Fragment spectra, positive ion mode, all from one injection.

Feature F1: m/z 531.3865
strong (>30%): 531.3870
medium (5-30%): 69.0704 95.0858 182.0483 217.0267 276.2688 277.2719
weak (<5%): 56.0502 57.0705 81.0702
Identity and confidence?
Ion formula C27H56NaO8+; adduct and structure open. Another ion of the same compound would help confirm this. Observed at 684 s.

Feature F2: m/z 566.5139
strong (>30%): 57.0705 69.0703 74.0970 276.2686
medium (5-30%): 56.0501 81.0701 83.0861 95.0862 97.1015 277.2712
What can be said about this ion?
Ion formula probably C35H68NO4+. Observed at 684 s.
Peaks:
57.0705 = C4H9+
69.0703 = C5H9+
81.0701 = C6H9+
83.0861 = C6H11+
95.0862 = C7H11+
97.1015 = C7H13+
276.2686 = C19H34N+

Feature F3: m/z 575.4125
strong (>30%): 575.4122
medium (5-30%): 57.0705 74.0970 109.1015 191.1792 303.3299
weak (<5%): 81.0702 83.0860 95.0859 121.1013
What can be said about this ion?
Ion formula probably C29H60NaO9+. Likely class: Organooxygen compounds. Another ion of the same compound would help confirm this. Observed at 685 s.
Peaks:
57.0705 = C4H9+
81.0702 = C6H9+
83.0860 = C6H11+
95.0859 = C7H11+
109.1015 = C8H13+
191.1792 = C14H23+
575.4122 = C29H60NaO9+ (precursor)

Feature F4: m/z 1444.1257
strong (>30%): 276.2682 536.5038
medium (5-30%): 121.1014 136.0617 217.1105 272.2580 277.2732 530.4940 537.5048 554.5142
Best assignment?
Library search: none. No formula scored well. Small ions: 136.0617 C5H6N5+. Possible markers: 136.0617 (protonated adenine). Observed at 685 s.

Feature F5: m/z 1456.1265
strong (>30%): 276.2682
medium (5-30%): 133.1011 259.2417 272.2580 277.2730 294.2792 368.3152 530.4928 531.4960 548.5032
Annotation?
Tentatively the lipid HexCer 35:2;O3 (C41H77NO9, [2M+H]+). Another ion of the same compound would help confirm this. Observed at 685 s.
Peaks:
259.2417 = C19H31+
272.2580 = C16H34NO2+
276.2682 = C19H34N+
294.2792 = C19H36NO+
368.3152 = C22H42NO3+

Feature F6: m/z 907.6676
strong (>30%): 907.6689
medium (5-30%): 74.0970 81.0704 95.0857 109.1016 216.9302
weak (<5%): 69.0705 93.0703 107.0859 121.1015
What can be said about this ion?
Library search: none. No formula scored well. Small ions: 109.1016 C8H13+, 107.0859 C8H11+, 95.0857 C7H11+, 93.0703 C7H9+, 81.0704 C6H9+. Observed at 686 s.

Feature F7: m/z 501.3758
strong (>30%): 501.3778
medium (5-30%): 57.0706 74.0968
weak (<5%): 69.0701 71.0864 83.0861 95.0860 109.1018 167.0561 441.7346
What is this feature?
Ion C26H54NaO7+, likely [M+Na]+ of C26H54O7; structure open. Another ion of the same compound would help confirm this. Observed at 686 s.
Peaks:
57.0706 = C4H9+
69.0701 = C5H9+
71.0864 = C5H11+
83.0861 = C6H11+
95.0860 = C7H11+
109.1018 = C8H13+
167.0561 = C5H11O6+
501.3778 = C26H54NaO7+ (precursor)

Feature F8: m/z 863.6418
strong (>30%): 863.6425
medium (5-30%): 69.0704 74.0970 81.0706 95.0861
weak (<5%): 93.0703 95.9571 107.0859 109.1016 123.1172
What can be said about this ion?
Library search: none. No formula scored well. Small ions: 109.1016 C8H13+, 107.0859 C8H11+, 95.0861 C7H11+, 93.0703 C7H9+. Observed at 687 s.

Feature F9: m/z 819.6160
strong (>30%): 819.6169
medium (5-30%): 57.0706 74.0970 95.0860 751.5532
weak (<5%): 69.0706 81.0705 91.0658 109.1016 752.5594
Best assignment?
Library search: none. No formula scored well. Mass differences fit C5H8 to 751.5532. Small ions: 109.1016 C8H13+, 95.0860 C7H11+. Observed at 687 s.

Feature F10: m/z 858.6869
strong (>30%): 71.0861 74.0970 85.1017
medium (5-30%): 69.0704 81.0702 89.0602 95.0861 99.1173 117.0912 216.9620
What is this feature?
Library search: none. No formula scored well. Small ions: 117.0912 C6H13O2+, 99.1173 C7H15+, 89.0602 C4H9O2+, 85.1017 C6H13+, 81.0702 C6H9+, 69.0704 C5H9+. Observed at 687 s.

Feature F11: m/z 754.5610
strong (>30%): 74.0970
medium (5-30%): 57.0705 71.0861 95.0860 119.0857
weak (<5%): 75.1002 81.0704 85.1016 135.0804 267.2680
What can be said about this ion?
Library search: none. Ranked ion formulas (unconfirmed): C46H76NO7+ (67% of fragment height). Top candidate: [M+H]+ of C46H75NO7. If C46H76NO7+: fragment formulas: 135.0804 C9H11O+, 119.0857 C9H11+, 95.0860 C7H11+, 85.1016 C6H13+, 74.0970 C4H12N+, 71.0861 C5H11+, 57.0705 C4H9+. Observed at 688 s.

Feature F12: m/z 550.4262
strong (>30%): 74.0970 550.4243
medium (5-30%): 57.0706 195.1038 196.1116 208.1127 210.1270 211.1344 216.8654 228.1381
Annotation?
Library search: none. No formula scored well. Observed at 688 s.

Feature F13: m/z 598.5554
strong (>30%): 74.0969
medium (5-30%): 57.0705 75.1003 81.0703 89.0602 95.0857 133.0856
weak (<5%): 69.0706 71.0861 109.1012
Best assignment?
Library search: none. Ranked ion formulas (unconfirmed): C40H72NO2+ (63% of fragment height). If C40H72NO2+: fragment formulas: 109.1012 C8H13+, 95.0857 C7H11+, 81.0703 C6H9+, 74.0969 C4H12N+, 69.0706 C5H9+, 57.0705 C4H9+. Observed at 688 s.

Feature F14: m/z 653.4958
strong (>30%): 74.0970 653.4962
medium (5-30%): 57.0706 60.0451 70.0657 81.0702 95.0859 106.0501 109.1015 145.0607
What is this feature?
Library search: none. No formula scored well. Small ions: 145.0607 C5H9N2O3+, 109.1015 C8H13+, 106.0501 C3H8NO3+, 95.0859 C7H11+, 81.0702 C6H9+. Observed at 688 s.

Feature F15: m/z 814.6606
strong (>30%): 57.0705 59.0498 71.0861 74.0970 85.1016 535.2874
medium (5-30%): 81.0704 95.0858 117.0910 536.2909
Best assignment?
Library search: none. No formula scored well. Small ions: 117.0910 C6H13O2+, 95.0858 C7H11+, 85.1016 C6H13+, 81.0704 C6H9+, 74.0970 C4H12N+. Observed at 688 s.

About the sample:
Source given for the study: environmental samples
Instrument: Q Exactive HF
Preparation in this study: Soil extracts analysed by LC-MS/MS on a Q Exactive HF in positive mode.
Method: positive mode LC-MS/MS, Q Exactive HF
Setting: forest
Material: forest soil
Dataset: Tuebingen Forest Soil Meta-Metabolome
